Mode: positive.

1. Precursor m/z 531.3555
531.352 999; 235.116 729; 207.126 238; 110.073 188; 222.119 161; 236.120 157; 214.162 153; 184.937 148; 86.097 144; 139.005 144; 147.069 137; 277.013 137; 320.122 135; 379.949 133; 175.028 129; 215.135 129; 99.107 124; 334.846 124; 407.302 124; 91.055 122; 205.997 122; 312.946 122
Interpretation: Fragments with one fitting formula: 91.055 C7H7+, 86.097 C5H12N+. No confident formula. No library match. RT 5.1 min.

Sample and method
Sample origin: Pseudomonas aeruginosa
Acquired on: maXis
Study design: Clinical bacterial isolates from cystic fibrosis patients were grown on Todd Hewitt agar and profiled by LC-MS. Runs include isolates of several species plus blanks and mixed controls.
Preparation in this study: Isolates grown on Todd Hewitt agar plates, extracted and analyzed by LC-MS on a maXis qTOF.
Sample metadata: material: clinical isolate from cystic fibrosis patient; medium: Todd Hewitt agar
Study: CF Strains Todd Hewitt Agar
